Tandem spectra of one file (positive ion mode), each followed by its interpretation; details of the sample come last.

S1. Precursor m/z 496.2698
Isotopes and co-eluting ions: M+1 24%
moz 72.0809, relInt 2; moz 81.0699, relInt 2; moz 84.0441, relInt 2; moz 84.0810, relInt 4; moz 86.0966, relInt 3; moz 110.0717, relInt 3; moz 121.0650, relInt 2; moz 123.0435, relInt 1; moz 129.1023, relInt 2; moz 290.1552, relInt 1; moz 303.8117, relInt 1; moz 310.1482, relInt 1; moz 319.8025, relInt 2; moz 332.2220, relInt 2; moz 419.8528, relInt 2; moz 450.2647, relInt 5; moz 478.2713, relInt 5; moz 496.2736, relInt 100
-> Neutral losses: CH2O2 to 450.2647. Low-mass fragments fit 129.1023 C6H13N2O+, 121.0650 C8H9O+, 110.0717 C5H8N3+, 86.0966 C5H12N+, 84.0810 C5H10N+, 84.0441 C4H6NO+, 81.0699 C6H9+, 72.0809 C4H10N+. RT 9.7 min. CE 32.

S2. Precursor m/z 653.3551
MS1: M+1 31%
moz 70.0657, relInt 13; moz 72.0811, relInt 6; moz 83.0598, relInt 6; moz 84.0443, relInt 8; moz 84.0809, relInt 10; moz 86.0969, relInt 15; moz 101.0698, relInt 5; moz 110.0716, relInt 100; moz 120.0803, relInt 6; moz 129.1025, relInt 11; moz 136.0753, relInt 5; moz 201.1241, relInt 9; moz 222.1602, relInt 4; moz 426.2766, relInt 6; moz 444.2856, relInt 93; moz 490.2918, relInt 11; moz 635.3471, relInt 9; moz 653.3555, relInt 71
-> Low-mass fragments fit 129.1025 C6H13N2O+, 110.0716 C5H8N3+, 86.0969 C5H12N+, 84.0809 C5H10N+, 84.0443 C4H6NO+, 72.0811 C4H10N+, 70.0657 C4H8N+. RT 9.6 min. CE 32.

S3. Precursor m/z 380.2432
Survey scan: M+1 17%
moz 71.0858, relInt 2, assignment C5H11+; moz 91.0540, relInt 1, assignment C7H7+; moz 99.0803, relInt 2, assignment C6H11O+; moz 117.0699, relInt 1, assignment C9H9+; moz 131.0860, relInt 6, assignment C10H11+; moz 133.1016, relInt 2, assignment C10H13+; moz 174.1279, relInt 1, assignment C12H16N+; moz 177.0912, relInt 2, assignment C11H13O2+; moz 194.1177, relInt 1, assignment C11H16NO2+ (loss of C10H18O3); moz 202.1220, relInt 2, assignment C13H16NO+ (loss of C8H18O4); moz 208.1343, relInt 3, assignment C12H18NO2+ (loss of C9H16O3); moz 220.1332, relInt 5, assignment C13H18NO2+ (loss of C8H16O3); moz 266.1387, relInt 1, assignment C14H20NO4+ (loss of C7H14O); moz 280.1548, relInt 1, assignment C15H22NO4+ (loss of C6H12O); moz 316.2281, relInt 1, assignment C20H30NO2+ (loss of CH2O2 + H2O); moz 334.2367, relInt 8; moz 378.1918, relInt 1; moz 380.2446, relInt 100, assignment C21H34NO5+ precursor
-> C21H34NO5+; most likely C21H33NO5 as [M+H]+. No structure assigned. RT 9.6 min. CE 32.

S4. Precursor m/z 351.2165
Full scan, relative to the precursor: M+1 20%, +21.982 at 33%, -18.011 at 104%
moz 79.0548, relInt 16, assignment C6H7+; moz 81.0704, relInt 29, assignment C6H9+; moz 85.0653, relInt 15, assignment C5H9O+; moz 93.0703, relInt 20, assignment C7H9+; moz 95.0860, relInt 27, assignment C7H11+; moz 105.0708, relInt 17, assignment C8H9+; moz 131.0863, relInt 20, assignment C10H11+; moz 143.0868, relInt 18; moz 145.1020, relInt 18, assignment C11H13+; moz 169.1028, relInt 19; moz 171.1170, relInt 19, assignment C13H15+ (loss of C7H16O5); moz 201.1285, relInt 16, assignment C14H17O+ (loss of C6H14O4); moz 213.1281, relInt 18; moz 218.8683, relInt 20; moz 279.1744, relInt 26, assignment C20H23O+ (loss of H8O4); moz 297.1853, relInt 67, assignment C20H25O2+ (loss of 3 H2O); moz 315.1956, relInt 100, assignment C20H27O3+ (loss of 2 H2O); moz 333.2058, relInt 69, assignment C20H29O4+ (loss of H2O)
-> C20H31O5+; most likely C20H30O5 as [M+H]+. No structure assigned. RT 9.6 min. CE 32.

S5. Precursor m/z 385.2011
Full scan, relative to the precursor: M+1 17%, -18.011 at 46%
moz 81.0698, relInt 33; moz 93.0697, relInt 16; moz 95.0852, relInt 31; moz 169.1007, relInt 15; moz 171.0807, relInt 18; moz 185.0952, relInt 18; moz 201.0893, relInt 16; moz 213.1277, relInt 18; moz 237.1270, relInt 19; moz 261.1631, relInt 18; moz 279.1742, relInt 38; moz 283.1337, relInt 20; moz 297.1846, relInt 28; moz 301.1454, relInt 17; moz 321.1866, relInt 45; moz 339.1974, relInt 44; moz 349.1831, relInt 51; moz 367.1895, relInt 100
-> Low-mass fragments fit 95.0852 C7H11+, 93.0697 C7H9+, 81.0698 C6H9+. RT 9.6 min. CE 32.

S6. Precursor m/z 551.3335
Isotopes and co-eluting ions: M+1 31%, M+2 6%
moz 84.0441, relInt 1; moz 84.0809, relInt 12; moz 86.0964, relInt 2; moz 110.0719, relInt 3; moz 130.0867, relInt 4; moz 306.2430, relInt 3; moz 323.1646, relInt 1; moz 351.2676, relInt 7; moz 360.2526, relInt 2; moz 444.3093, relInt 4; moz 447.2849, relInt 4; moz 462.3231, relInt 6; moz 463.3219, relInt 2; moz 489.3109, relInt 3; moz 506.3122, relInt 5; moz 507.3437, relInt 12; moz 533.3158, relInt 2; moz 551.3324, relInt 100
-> Neutral losses: CO2 to 507.3437, CH3NO to 506.3122. Low-mass fragments fit 130.0867 C6H12NO2+, 86.0964 C5H12N+, 84.0809 C5H10N+, 84.0441 C4H6NO+. RT 9.6 min. CE 32.

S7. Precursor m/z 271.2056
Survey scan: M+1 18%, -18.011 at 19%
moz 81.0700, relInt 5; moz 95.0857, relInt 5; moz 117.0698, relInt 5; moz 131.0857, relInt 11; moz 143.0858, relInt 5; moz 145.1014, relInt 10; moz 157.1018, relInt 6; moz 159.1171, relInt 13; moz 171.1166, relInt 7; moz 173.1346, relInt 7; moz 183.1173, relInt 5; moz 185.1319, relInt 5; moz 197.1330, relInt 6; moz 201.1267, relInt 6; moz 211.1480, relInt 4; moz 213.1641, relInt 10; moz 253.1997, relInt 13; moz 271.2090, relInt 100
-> Low-mass fragments fit 171.1166 C13H15+, 159.1171 C12H15+, 157.1018 C12H13+, 145.1014 C11H13+, 143.0858 C11H11+, 131.0857 C10H11+, 117.0698 C9H9+, 95.0857 C7H11+, 81.0700 C6H9+. RT 9.6 min. CE 32.

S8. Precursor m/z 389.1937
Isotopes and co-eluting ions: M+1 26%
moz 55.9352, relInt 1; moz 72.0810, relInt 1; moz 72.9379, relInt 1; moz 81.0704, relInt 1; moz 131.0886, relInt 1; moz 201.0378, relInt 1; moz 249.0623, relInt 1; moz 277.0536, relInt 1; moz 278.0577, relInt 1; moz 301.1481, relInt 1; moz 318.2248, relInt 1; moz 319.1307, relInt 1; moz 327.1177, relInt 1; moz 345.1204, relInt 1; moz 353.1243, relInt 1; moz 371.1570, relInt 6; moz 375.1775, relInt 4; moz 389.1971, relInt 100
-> Low-mass fragments fit 81.0704 C6H9+, 72.0810 C4H10N+. RT 9.6 min. CE 32.

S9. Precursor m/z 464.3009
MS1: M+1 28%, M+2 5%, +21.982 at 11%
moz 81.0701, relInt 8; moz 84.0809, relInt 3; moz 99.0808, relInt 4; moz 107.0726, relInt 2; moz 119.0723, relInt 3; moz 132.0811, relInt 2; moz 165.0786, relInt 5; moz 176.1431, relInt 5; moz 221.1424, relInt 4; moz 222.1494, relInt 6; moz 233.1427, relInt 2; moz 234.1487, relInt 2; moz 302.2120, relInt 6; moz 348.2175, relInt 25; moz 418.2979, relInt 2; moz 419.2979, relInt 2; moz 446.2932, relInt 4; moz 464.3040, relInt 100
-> Low-mass fragments fit 132.0811 C9H10N+, 99.0808 C6H11O+, 84.0809 C5H10N+, 81.0701 C6H9+. RT 9.6 min. CE 32.

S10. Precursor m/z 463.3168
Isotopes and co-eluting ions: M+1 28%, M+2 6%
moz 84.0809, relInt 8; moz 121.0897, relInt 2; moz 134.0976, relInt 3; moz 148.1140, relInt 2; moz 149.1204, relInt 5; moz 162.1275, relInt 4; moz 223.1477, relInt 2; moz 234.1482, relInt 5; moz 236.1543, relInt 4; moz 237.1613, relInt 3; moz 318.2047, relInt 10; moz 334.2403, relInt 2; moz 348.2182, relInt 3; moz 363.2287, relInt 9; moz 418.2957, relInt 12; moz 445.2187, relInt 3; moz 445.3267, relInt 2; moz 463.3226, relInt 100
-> Neutral losses: CH3NO to 418.2957. Low-mass fragments fit 162.1275 C11H16N+, 84.0809 C5H10N+. RT 9.6 min. CE 32.

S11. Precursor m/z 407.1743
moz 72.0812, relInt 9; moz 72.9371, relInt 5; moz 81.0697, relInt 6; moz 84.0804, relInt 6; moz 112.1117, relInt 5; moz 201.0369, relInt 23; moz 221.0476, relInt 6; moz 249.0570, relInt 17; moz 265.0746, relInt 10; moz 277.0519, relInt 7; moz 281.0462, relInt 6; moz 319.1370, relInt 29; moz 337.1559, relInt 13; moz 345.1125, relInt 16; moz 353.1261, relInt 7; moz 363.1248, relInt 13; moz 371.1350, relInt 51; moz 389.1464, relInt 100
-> Low-mass fragments fit 112.1117 C7H14N+, 84.0804 C5H10N+, 81.0697 C6H9+, 72.0812 C4H10N+. The spectrum may be mixed. RT 9.6 min. CE 32.

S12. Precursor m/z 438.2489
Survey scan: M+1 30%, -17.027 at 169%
moz 91.0545, relInt 2, assignment C7H7+; moz 99.0805, relInt 2, assignment C6H11O+; moz 131.0861, relInt 6, assignment C10H11+; moz 132.0780, relInt 3; moz 133.1018, relInt 2, assignment C10H13+; moz 145.1013, relInt 4, assignment C11H13+; moz 158.0928, relInt 3; moz 173.0970, relInt 3, assignment C12H13O+; moz 207.1256, relInt 2, assignment C12H17NO2+•; moz 208.1347, relInt 2; moz 273.1861, relInt 2, assignment C18H25O2+ (loss of C5H11NO5); moz 292.1565, relInt 2; moz 308.2234, relInt 2, assignment C18H30NO3+ (loss of C5H6O4); moz 338.1613, relInt 10, assignment C17H24NO6+ (loss of C6H12O); moz 392.2439, relInt 4, assignment C22H34NO5+ (loss of CH2O2); moz 406.1466, relInt 3; moz 420.2491, relInt 11; moz 438.2514, relInt 100, assignment C23H36NO7+ precursor
-> Ion formula probably C23H36NO7+. This ion alone may not settle the call. RT 9.6 min. CE 32.

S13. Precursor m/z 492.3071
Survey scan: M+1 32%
moz 72.0808, relInt 5, assignment C4H10N+; moz 84.0807, relInt 18, assignment C5H10N+; moz 86.0966, relInt 5, assignment C5H12N+; moz 98.0961, relInt 5, assignment C6H12N+; moz 110.0715, relInt 82, assignment C5H8N3+; moz 112.1127, relInt 16, assignment C7H14N+; moz 129.1026, relInt 8, assignment C6H13N2O+; moz 135.0789, relInt 5; moz 156.0770, relInt 84, assignment C6H10N3O2+; moz 173.1329, relInt 5, assignment C13H17+; moz 219.1396, relInt 8; moz 372.1567, relInt 15; moz 391.2953, relInt 5, assignment C23H39N2O3+ (loss of C3H3NO3); moz 416.1815, relInt 10; moz 446.3047, relInt 8; moz 454.8289, relInt 5; moz 474.2863, relInt 5; moz 492.3087, relInt 100, assignment C26H42N3O6+ precursor
-> C26H42N3O6+; most likely C26H41N3O6 as [M+H]+. No structure assigned. RT 9.7 min. CE 32.
Possible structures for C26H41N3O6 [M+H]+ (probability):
  CCCCCC(O)C=CC1C(O)CC(=O)C1CCCCCCC(=O)NC(Cc1cnc[nH]1)C(=O)O (in silico), p=17%
  something else, p=83%

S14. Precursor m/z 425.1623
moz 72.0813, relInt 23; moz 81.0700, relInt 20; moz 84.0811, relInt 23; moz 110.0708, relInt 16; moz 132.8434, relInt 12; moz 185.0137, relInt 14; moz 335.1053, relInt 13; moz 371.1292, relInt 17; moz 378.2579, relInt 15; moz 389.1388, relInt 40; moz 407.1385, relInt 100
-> Low-mass fragments fit 110.0708 C5H8N3+, 84.0811 C5H10N+, 81.0700 C6H9+, 72.0813 C4H10N+. The spectrum may be mixed. RT 9.7 min. CE 32.

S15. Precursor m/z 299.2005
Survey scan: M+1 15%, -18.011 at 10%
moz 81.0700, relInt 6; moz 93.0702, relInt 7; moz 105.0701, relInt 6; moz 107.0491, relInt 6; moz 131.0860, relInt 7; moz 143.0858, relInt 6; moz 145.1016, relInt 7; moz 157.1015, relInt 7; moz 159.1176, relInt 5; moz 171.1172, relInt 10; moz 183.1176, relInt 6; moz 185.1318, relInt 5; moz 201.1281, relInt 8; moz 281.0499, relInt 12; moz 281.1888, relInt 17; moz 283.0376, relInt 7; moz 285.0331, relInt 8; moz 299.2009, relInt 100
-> Low-mass fragments fit 171.1172 C13H15+, 157.1015 C12H13+, 145.1016 C11H13+, 143.0858 C11H11+, 131.0860 C10H11+, 107.0491 C7H7O+, 105.0701 C8H9+, 93.0702 C7H9+, 81.0700 C6H9+. RT 9.7 min. CE 32.

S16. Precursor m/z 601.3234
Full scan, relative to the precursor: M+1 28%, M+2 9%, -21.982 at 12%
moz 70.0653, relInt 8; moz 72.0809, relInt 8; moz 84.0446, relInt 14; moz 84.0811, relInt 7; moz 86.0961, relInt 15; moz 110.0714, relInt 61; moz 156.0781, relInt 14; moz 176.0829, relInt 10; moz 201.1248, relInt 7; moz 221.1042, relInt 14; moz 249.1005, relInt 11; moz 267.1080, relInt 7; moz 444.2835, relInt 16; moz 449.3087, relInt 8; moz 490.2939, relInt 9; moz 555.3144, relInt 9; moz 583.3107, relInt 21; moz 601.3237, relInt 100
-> Low-mass fragments fit 110.0714 C5H8N3+, 86.0961 C5H12N+, 84.0811 C5H10N+, 84.0446 C4H6NO+, 72.0809 C4H10N+, 70.0653 C4H8N+. RT 9.6 min. CE 32.

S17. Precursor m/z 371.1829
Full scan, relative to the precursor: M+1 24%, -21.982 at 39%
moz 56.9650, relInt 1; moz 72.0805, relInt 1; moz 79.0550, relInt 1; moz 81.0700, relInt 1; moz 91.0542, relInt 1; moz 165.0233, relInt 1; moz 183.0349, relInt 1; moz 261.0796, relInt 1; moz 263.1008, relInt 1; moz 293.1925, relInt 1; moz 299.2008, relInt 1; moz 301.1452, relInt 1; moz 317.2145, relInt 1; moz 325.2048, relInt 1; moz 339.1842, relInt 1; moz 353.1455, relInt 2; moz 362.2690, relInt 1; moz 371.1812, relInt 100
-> Ion formula probably C20H28NaO5+. This scan alone may not settle the call. RT 9.7 min. CE 32.

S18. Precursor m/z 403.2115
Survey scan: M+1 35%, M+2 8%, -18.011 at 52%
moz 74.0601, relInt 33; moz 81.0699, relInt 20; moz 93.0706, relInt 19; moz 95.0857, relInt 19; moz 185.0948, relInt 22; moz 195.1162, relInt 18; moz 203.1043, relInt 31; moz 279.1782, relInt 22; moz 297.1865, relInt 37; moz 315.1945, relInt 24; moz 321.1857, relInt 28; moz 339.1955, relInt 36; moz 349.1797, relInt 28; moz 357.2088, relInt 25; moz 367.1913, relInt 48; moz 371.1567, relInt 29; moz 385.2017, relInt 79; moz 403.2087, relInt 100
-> Neutral losses: H2O to 385.2017, 2 H2O to 367.1913, 3 H2O to 349.1797, CH2O2 + H2O to 339.1955. Low-mass fragments fit 95.0857 C7H11+, 81.0699 C6H9+, 74.0601 C3H8NO+. RT 9.7 min. CE 32.

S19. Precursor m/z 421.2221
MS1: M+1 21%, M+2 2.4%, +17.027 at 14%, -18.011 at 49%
moz 72.0810, relInt 22; moz 81.0701, relInt 34, assignment C6H9+; moz 95.0858, relInt 34, assignment C7H11+; moz 114.1025, relInt 18; moz 143.0866, relInt 18, assignment C11H11+; moz 185.0957, relInt 19, assignment C13H13O+; moz 195.1178, relInt 21, assignment C15H15+; moz 213.1294, relInt 19; moz 261.1643, relInt 19, assignment C20H21+ (loss of C3H12O7); moz 279.1750, relInt 24, assignment C20H23O+ (loss of C3H10O6); moz 297.1856, relInt 26, assignment C20H25O2+ (loss of C3H8O5); moz 321.1859, relInt 38, assignment C22H25O2+ (loss of CH8O5); moz 339.1964, relInt 42, assignment C22H27O3+ (loss of CH6O4); moz 349.1830, relInt 35; moz 357.2065, relInt 37, assignment C22H29O4+ (loss of CH2O2 + H2O); moz 367.1921, relInt 72, assignment C23H27O4+ (loss of 3 H2O); moz 385.2009, relInt 100, assignment C23H29O5+ (loss of 2 H2O); moz 403.2152, relInt 83
-> Ion formula probably C23H33O7+. RT 9.6 min. CE 32.
Possible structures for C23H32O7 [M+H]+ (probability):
  Strophadogenin, CC12CCC3C(CCC4(O)CC(O)CCC34C=O)C1(O)CC(O)C2C1=CC(=O)OC1, p=4%
  CC12CCC3C(CCC4(O)CC(O)CCC34C(=O)O)C1(O)CCC2C1=CC(=O)OC1, p=3%
  CC12C(O)CC3C(CCC4(O)CC(O)CCC34C=O)C1(O)CCC2C1=CC(=O)OC1, p=3%
  something else, p=90%

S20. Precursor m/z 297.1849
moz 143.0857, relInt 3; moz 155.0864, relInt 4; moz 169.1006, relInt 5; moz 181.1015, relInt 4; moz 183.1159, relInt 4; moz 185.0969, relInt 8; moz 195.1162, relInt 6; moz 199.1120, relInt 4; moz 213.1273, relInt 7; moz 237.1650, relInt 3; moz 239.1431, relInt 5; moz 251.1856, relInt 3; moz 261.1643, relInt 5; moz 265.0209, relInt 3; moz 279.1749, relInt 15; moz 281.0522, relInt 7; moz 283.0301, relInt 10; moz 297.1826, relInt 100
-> Neutral losses: H2O to 279.1749, 2 H2O to 261.1643. Low-mass fragments fit 143.0857 C11H11+. The spectrum may be mixed. RT 9.7 min. CE 32.

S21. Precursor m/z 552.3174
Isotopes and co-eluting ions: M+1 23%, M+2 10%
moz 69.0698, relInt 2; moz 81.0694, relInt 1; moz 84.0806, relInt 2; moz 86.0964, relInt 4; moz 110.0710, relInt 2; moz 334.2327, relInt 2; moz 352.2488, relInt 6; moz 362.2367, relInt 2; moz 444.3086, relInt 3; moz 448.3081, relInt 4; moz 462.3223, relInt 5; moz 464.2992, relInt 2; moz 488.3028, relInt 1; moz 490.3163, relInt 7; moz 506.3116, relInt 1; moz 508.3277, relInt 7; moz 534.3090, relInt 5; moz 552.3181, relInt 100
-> Neutral losses: CO2 to 508.3277, CH2O2 to 506.3116, CH2O2 + H2O to 488.3028. Low-mass fragments fit 110.0710 C5H8N3+, 86.0964 C5H12N+, 84.0806 C5H10N+, 81.0694 C6H9+, 69.0698 C5H9+. Ranked ion formulas (unconfirmed): C30H42N5O5+ 0.19. RT 9.7 min. CE 32.

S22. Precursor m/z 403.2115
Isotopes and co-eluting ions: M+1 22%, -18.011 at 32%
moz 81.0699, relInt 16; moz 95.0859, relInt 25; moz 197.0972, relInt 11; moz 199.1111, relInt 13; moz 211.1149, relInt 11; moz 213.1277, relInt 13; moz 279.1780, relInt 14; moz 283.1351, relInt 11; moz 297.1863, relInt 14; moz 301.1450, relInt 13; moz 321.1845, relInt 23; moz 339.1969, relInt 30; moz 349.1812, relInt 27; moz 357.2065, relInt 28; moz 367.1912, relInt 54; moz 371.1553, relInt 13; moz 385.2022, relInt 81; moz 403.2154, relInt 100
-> Neutral losses: H2O to 385.2022, 2 H2O to 367.1912, CH2O2 to 357.2065, CH2O2 + H2O to 339.1969. Low-mass fragments fit 95.0859 C7H11+, 81.0699 C6H9+. RT 9.6 min. CE 32.

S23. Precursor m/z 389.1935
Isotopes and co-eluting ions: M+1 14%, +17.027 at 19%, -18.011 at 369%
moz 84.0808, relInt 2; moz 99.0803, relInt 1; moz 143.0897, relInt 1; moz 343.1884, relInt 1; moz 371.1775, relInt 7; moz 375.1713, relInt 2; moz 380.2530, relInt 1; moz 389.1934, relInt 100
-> Neutral losses: CH2O2 to 343.1884. Low-mass fragments fit 99.0803 C6H11O+, 84.0808 C5H10N+. RT 9.7 min. CE 32.

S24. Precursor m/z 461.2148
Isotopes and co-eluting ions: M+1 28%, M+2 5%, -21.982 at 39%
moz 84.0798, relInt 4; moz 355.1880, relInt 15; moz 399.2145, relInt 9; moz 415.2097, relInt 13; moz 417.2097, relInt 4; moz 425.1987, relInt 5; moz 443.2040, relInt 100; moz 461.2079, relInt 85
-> Neutral losses: H2O to 443.2040, CH2O2 to 415.2097. RT 9.6 min. CE 32.

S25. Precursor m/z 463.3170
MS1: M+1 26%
moz 84.0808, relInt 6, assignment C5H10N+; moz 108.0811, relInt 2, assignment C7H10N+; moz 130.0863, relInt 3, assignment C6H12NO2+; moz 134.0967, relInt 3, assignment C9H12N+; moz 148.1120, relInt 2, assignment C10H14N+; moz 149.1200, relInt 5, assignment C10H15N+•; moz 162.1282, relInt 4, assignment C11H16N+; moz 223.1449, relInt 2, assignment C12H19N2O2+; moz 234.1477, relInt 4; moz 235.1439, relInt 3, assignment C13H19N2O2+; moz 236.1530, relInt 5, assignment C13H20N2O2+•; moz 237.1628, relInt 2; moz 318.2061, relInt 11, assignment C19H28NO3+ (loss of C7H15NO2); moz 334.2386, relInt 3, assignment C20H32NO3+ (loss of C6H11NO2); moz 363.2278, relInt 12, assignment C20H31N2O4+ (loss of C6H12O); moz 418.2953, relInt 9, assignment C25H40NO4+ (loss of CH3NO); moz 445.2059, relInt 16; moz 463.3199, relInt 100, assignment C26H43N2O5+ precursor
-> Ion formula probably C26H43N2O5+. RT 9.7 min. CE 32.

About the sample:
Organism or sample type: Homo sapiens
Acquired on: Thermo Q Exactive HF-X Orbitrap
Study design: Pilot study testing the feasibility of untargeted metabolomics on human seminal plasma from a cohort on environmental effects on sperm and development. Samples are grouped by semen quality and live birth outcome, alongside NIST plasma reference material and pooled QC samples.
Clinical group: low semen quality
Birth outcome: Live birth
Material: seminal plasma
Sample metadata: seminal quality: LSQ
Data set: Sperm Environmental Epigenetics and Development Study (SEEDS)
